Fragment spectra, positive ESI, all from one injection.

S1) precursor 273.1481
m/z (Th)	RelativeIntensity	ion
133.0277	1.000	C8H5O2+
105.0324	0.564	C7H5O+
151.0371	0.387
107.0493	0.363	C7H7O+
105.0697	0.259	C8H9+
117.0686	0.181	C9H9+
141.0689	0.179	C11H9+
116.0621	0.175	C9H8+•
147.0443	0.168	C9H7O2+
123.0436	0.168	C7H7O2+
135.0424	0.162
144.0549	0.135
131.0486	0.129	C9H7O+
115.0550	0.119
117.0331	0.119	C8H5O+
128.0600	0.111
119.0464	0.110
212.0763	0.106
121.0994	0.104
129.0676	0.104
153.0672	0.095
103.0527	0.092
169.0624	0.092
156.0586	0.090
120.0556	0.083
142.0652	0.078
106.0414	0.078
145.0602	0.071
119.0876	0.066
157.0654	0.066
132.9729	0.065
114.9479	0.060
163.0972	0.057
131.0860	0.057	C10H11+
135.1183	0.057
146.0610	0.055
Assignment: Tentative composition C17H21O3+. (p = 0.84). Observed at 5.8 min.

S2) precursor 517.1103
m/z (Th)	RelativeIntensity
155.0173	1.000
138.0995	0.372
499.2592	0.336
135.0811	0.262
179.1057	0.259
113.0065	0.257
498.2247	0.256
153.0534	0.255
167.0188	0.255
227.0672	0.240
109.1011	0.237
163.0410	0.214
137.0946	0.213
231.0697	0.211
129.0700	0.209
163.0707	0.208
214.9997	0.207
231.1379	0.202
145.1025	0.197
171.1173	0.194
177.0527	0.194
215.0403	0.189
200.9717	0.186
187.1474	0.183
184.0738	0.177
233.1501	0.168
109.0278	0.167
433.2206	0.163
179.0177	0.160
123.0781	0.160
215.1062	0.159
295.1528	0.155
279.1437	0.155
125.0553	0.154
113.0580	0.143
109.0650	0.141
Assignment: Small ions: 129.0700 C10H9+, 109.1011 C8H13+, 109.0650 C7H9O+. Observed at 5.8 min.

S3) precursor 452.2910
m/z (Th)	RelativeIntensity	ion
452.2898	1.000	precursor
421.2467	0.167	C26H33N2O3+ (loss of CH5N)
176.1431	0.147	C12H18N+
162.1274	0.135	C11H16N+
100.0747	0.097	C5H10NO+
403.2373	0.094	C26H31N2O2+ (loss of CH7NO)
228.1011	0.073	C14H14NO2+
188.1432	0.067	C13H18N+
177.1500	0.060	C12H19N+•
174.1275	0.059	C12H16N+
148.1114	0.058	C10H14N+
389.2211	0.048	C25H29N2O2+ (loss of C2H9NO)
110.0963	0.040	C7H12N+
109.0875	0.039
391.2372	0.039	C25H31N2O2+ (loss of C2H7NO)
149.1190	0.038	C10H15N+•
164.1436	0.035	C11H18N+
164.1072	0.030	C10H14NO+
166.1223	0.029	C10H16NO+
189.1504	0.027	C13H19N+•
337.1895	0.026	C21H25N2O2+
214.0847	0.025	C13H12NO2+
134.0963	0.020	C9H12N+
434.2774	0.018	C27H36N3O2+ (loss of H2O)
309.1570	0.017	C19H21N2O2+
240.1019	0.017	C15H14NO2+
136.1114	0.016	C9H14N+
112.1121	0.016	C7H14N+
105.0691	0.015	C8H9+
219.1853	0.015	C14H23N2+
138.1257	0.015
135.1168	0.014	C10H15+
280.1322	0.014	C18H18NO2+
351.2071	0.014	C22H27N2O2+
124.0748	0.014	C7H10NO+
167.1306	0.014
Assignment: Ion C27H38N3O3+, likely [M+H]+ of C27H37N3O3; structure open. (p = 0.84). Observed at 6.0 min.

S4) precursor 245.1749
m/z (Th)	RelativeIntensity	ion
107.0852	1.000	C8H11+
105.0692	0.482	C8H9+
111.0803	0.300	C7H11O+
119.0840	0.274
109.0652	0.253	C7H9O+
121.0995	0.233
117.0686	0.210	C9H9+
149.0979	0.187
121.0641	0.186	C8H9O+
111.0438	0.180	C6H7O2+
136.0854	0.176
137.0953	0.161
125.0943	0.159
109.1003	0.149	C8H13+
131.0848	0.149	C10H11+
128.0601	0.142
129.0678	0.135
143.0847	0.130	C11H11+
145.1015	0.106	C11H13+
133.1006	0.098
135.0801	0.084
104.0624	0.076
139.0730	0.075
153.0881	0.075
122.0719	0.072
110.0674	0.064
127.0748	0.062	C7H11O2+
120.0933	0.059
115.0553	0.055
161.0954	0.054	C11H13O+ (loss of C2H12O3)
158.1072	0.046
103.0523	0.046
113.0953	0.045	C7H13O+
105.0361	0.044
127.0291	0.041
Assignment: Ion C13H25O4+, likely [M+H]+ of C13H24O4; structure open. (p = 0.73). Observed at 6.0 min.

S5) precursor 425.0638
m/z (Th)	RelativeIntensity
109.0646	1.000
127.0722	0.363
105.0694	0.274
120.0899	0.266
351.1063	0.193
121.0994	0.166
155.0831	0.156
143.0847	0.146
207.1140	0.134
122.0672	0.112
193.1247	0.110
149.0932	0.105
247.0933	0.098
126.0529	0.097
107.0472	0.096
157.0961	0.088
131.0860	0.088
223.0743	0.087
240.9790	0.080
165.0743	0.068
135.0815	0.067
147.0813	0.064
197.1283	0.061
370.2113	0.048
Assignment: The ion is C20H18KO8+. Another ion of the same compound would help confirm this. Observed at 6.1 min.

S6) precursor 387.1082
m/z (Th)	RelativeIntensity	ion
131.0487	1.000	C9H7O+
130.0403	0.914	C9H6O+•
147.0439	0.747	C9H7O2+
162.0664	0.690	C10H10O2+•
102.0452	0.456	C8H6+•
145.0640	0.373	C10H9O+
179.0334	0.372	C9H7O4+
119.0476	0.286
123.0437	0.240	C7H7O2+
103.0532	0.238	C8H7+
221.0591	0.220	C15H9O2+
150.0663	0.216	C9H10O2+•
135.0427	0.189	C8H7O2+
105.0693	0.168	C8H9+
127.0535	0.145	C10H7+
107.0491	0.142	C7H7O+
133.0283	0.121	C8H5O2+
163.0390	0.120	C9H7O3+
147.0067	0.116
207.0282	0.116	C10H7O5+
120.0190	0.115
161.0213	0.109
209.0436	0.099	C10H9O5+
117.0695	0.090	C9H9+
165.0681	0.082
132.0551	0.081
266.0580	0.080
149.0225	0.075	C8H5O3+
235.0744	0.073	C16H11O2+
238.0624	0.072
146.0329	0.065
148.0522	0.065
194.0197	0.065
237.0539	0.064	C15H9O3+
249.0551	0.061	C16H9O3+
137.0589	0.059	C8H9O2+
Assignment: Ion C20H19O8+, likely [M+H]+ of C20H18O8; structure open. (p = 0.99). Observed at 6.1 min.
Structure candidates for C20H18O8 [M+H]+, most likely first: Cleomiscosin B, COc1cc(C2Oc3c(c(OC)cc4ccc(=O)oc34)OC2CO)ccc1O, p=0.30; Cleomiscosin A, COc1cc(C2Oc3c(OC)cc4ccc(=O)oc4c3OC2CO)ccc1O, p=0.25; COc1cc(O)cc(C2Oc3c(c(OC)cc4ccc(=O)oc34)OC2CO)c1, p=0.03; not listed, p=0.42

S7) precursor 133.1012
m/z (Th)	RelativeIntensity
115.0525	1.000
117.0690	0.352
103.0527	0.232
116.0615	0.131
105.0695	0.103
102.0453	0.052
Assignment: The ion is C10H13+. Some main peaks are unassigned, so the spectrum may be mixed. Observed at 6.1 min.

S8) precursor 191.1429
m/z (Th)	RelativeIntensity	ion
105.0694	1.000	C8H9+ (loss of C5H10O)
117.0697	0.456	C9H9+ (loss of C4H10O)
115.0532	0.315
119.0851	0.276	C9H11+ (loss of C4H8O)
103.0531	0.229	C8H7+ (loss of C5H12O)
121.0651	0.169	C8H9O+ (loss of C5H10)
107.0488	0.159	C7H7O+ (loss of C6H12)
118.0766	0.139	C9H10+•
127.0566	0.139
122.0715	0.136	C8H10O+•
146.0715	0.115
143.0838	0.114
128.0598	0.109
133.0619	0.107
161.0957	0.087	C11H13O+ (loss of C2H6)
131.0858	0.083	C10H11+ (loss of C3H8O)
142.0773	0.081
106.0758	0.072
129.0681	0.069
175.1122	0.062	C12H15O+ (loss of CH4)
107.0849	0.055	C8H11+ (loss of C5H8O)
116.0625	0.053
133.1005	0.052
109.0650	0.052	C7H9O+ (loss of C6H10)
105.0305	0.049
179.0294	0.048
119.0670	0.045
102.0475	0.041
Assignment: Ion C13H19O+, likely [M+H]+ of C13H18O; structure open. (p = 0.76). Observed at 6.2 min.

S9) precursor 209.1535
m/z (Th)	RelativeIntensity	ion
105.0696	1.000	C8H9+
107.0489	0.579	C7H7O+
115.0538	0.500
122.0715	0.338	C8H10O+•
107.0851	0.267	C8H11+
109.0651	0.245	C7H9O+
117.0694	0.241
133.1005	0.214
119.0841	0.204	C9H11+ (loss of C4H10O2)
121.0637	0.179	C8H9O+ (loss of C5H12O)
129.0693	0.142	C10H9+ (loss of C3H12O2)
121.1002	0.131
103.0522	0.108
118.0761	0.106
128.0607	0.104
136.0891	0.098
116.0597	0.083
108.0567	0.081
127.0524	0.081
101.0384	0.079	C8H5+
135.0821	0.079
109.1012	0.064	C8H13+
182.0650	0.063
147.0780	0.058
123.0799	0.057	C8H11O+ (loss of C5H10O)
105.0339	0.054	C7H5O+
161.0934	0.054
148.0866	0.051
149.0998	0.049
110.0711	0.048
134.0714	0.047
104.0586	0.046
143.0846	0.045	C11H11+ (loss of C2H10O2)
Assignment: Ion C13H21O2+, likely [M+H]+ of C13H20O2; structure open. (p = 0.86). Observed at 6.2 min.

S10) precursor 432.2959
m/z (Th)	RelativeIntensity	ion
128.0699	1.000	C6H10NO2+
146.0806	0.582	C6H12NO3+
100.0750	0.149	C5H10NO+
109.1013	0.091	C8H13+
Assignment: Tentative composition C22H42NO7+. (p = 0.76). Observed at 6.4 min.

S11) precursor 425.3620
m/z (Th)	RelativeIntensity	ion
127.0758	1.000	C7H11O2+
109.0648	0.905	C7H9O+
119.0847	0.498	C9H11+
123.0791	0.421	C8H11O+
230.0776	0.304
111.0806	0.293	C7H11O+
155.0697	0.263	C8H11O3+
133.1008	0.260
303.0992	0.220
120.0886	0.198
110.0667	0.190
151.0671	0.183
105.0712	0.173
304.0748	0.166
112.0750	0.153
149.0984	0.151
163.1103	0.150	C11H15O+
389.1909	0.143
111.0451	0.141
124.0812	0.140
204.1069	0.139
237.1263	0.131
217.1239	0.125
157.1001	0.125	C12H13+
107.0814	0.123
136.0482	0.121
217.1029	0.115
135.1153	0.112
191.1035	0.111
145.0637	0.108	C10H9O+
199.1088	0.106
161.1332	0.102
186.0890	0.100
113.0690	0.096
147.1199	0.086
207.1145	0.081
Assignment: Tentatively DINCH, CC(C)CCCCCCOC(=O)C1CCCCC1C(=O)OCCCCCCC(C)C (C26H48O4, [M+H]+). A better scan would help confirm this. (p = 0.53). Observed at 6.4 min.
Structure candidates for C26H48O4 [M+H]+, most likely first: DINCH, CC(C)CCCCCCOC(=O)C1CCCCC1C(=O)OCCCCCCC(C)C, p=0.53; not listed, p=0.47

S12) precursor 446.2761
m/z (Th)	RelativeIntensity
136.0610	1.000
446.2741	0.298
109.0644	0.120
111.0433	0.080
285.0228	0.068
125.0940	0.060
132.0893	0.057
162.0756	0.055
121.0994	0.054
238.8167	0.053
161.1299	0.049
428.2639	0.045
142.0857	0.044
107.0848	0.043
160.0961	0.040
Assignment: Not annotated. Observed at 6.4 min.

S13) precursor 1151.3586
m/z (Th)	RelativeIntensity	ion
203.0521	1.000	C6H12NaO6+
587.1728	0.724
409.1097	0.432
229.0465	0.047	C11H10NaO4+
Assignment: Tentative composition C54H64NaO26+. (p = 0.77). Observed at 6.6 min.

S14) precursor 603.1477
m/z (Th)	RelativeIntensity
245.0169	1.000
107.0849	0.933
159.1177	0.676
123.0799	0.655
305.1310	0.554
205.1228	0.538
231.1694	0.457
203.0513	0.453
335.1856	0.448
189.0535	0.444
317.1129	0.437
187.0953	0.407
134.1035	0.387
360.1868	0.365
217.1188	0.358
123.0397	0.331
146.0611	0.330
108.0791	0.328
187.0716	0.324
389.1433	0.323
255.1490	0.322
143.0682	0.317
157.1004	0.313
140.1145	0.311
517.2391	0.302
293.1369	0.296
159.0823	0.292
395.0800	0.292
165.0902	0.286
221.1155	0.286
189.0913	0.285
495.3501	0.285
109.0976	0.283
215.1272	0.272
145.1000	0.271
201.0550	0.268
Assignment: Small ions: 157.1004 C12H13+, 145.1000 C11H13+, 107.0849 C8H11+. Observed at 6.7 min.

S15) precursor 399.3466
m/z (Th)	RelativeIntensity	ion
101.0586	1.000	C5H9O2+
111.0436	0.479	C6H7O2+
129.0524	0.212
135.0419	0.160
149.0972	0.154
109.0652	0.141	C7H9O+
125.0961	0.131	C8H13O+
142.0775	0.127
133.1005	0.110
131.0824	0.107
119.0840	0.105
213.1281	0.103
144.0186	0.092
114.0527	0.091
340.2172	0.085
243.1528	0.083
132.0336	0.079
164.9922	0.077
231.0801	0.070
226.1561	0.070
164.1135	0.068
135.0538	0.067
175.1122	0.066	C12H15O+
137.0945	0.064
145.0623	0.062
109.0289	0.059	C6H5O2+
183.1160	0.056
137.0253	0.056
211.1451	0.055
189.0533	0.055
355.1133	0.051
119.0499	0.051
236.1373	0.049
195.1190	0.047
104.1068	0.046
156.9918	0.046
Assignment: Ion C24H47O4+, likely [M+H]+ of C24H46O4; structure open. Likely class: Fatty Acyls. (p = 0.80). Observed at 6.8 min.
Structure candidates for C24H46O4 [M+H]+, most likely first: bis(7-methyloctyl) hexanedioate, CC(C)CCCCCCOC(=O)CCCCC(=O)OCCCCCCC(C)C, p=0.14; 6-octadecoxy-6-oxohexanoic acid, CCCCCCCCCCCCCCCCCCOC(=O)CCCCC(=O)O, p=0.10; dinonyl hexanedioate, CCCCCCCCCOC(=O)CCCCC(=O)OCCCCCCCCC, p=0.08; 6-O-decyl 1-O-octyl hexanedioate, CCCCCCCCCCOC(=O)CCCCC(=O)OCCCCCCCC, p=0.04; not listed, p=0.64

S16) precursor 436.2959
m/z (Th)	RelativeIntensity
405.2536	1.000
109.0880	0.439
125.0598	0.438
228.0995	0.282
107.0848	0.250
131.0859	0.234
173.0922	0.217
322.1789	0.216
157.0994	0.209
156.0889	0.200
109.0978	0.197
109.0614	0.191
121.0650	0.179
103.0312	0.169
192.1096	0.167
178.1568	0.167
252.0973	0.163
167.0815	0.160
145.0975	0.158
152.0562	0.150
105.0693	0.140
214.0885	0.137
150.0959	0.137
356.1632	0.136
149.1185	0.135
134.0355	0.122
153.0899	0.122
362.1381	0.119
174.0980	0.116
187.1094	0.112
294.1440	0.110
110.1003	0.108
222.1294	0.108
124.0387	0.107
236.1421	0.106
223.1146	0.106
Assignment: Neutral losses: CH5N to 405.2536. Small ions: 131.0859 C10H11+, 125.0598 C7H9O2+, 121.0650 C8H9O+, 107.0848 C8H11+, 105.0693 C8H9+. Observed at 6.8 min.

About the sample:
Species: Oldenlandia diffusa
Acquired on: 6545 Q-TOF LC/MS
Preparation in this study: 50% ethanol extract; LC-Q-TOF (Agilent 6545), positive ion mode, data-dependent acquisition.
Material: herbal medicine (traditional Chinese medicine) extract
Extract: 50% ethanol
Title: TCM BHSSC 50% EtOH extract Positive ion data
